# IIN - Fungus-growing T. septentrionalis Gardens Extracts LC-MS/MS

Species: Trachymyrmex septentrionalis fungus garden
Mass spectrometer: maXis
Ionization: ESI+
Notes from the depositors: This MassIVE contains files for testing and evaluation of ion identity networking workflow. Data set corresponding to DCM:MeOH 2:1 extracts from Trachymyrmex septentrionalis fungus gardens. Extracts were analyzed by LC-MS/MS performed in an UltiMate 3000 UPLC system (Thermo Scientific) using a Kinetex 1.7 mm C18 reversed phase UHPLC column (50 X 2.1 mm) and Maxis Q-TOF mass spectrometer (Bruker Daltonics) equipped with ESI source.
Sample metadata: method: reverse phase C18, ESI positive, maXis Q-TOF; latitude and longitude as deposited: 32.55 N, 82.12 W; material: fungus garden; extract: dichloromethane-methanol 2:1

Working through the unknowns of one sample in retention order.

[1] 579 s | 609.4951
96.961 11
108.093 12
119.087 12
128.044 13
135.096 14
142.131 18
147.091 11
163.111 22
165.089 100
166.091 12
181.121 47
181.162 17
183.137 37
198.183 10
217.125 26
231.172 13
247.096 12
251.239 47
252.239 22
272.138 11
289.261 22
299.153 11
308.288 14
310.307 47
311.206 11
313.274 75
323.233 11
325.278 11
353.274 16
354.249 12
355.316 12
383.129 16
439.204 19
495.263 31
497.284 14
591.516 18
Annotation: By mass alone: 119.087 C9H11+.

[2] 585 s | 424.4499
95.084 7 C7H11+
137.143 4
148.115 4
157.126 5
177.164 4 C13H21+
191.172 4
201.163 6
256.261 100 C16H34NO+
256.980 4
257.268 14
340.358 6 C22H46NO+ loss of C6H12
422.318 5
422.386 16
Annotation: Tentatively N-dodecylhexadecanamide, CCCCCCCCCCCCCCCC(=O)NCCCCCCCCCCCC or a related isomer (C28H57NO, [M+H]+). Likely class: Fatty Acyls. Confidence 0.69.
Possible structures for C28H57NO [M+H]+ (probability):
- N-dodecylhexadecanamide, CCCCCCCCCCCCCCCC(=O)NCCCCCCCCCCCC 0.69
- not listed 0.31

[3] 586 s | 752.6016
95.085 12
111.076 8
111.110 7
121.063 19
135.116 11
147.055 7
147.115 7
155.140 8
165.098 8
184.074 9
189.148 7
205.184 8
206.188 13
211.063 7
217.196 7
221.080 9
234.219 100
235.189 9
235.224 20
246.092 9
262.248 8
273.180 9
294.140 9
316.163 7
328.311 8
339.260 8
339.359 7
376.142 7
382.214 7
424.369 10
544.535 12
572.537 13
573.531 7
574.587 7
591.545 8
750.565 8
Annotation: Tentative composition C44H82NO8+. Some main peaks are unassigned, so the spectrum may be mixed.
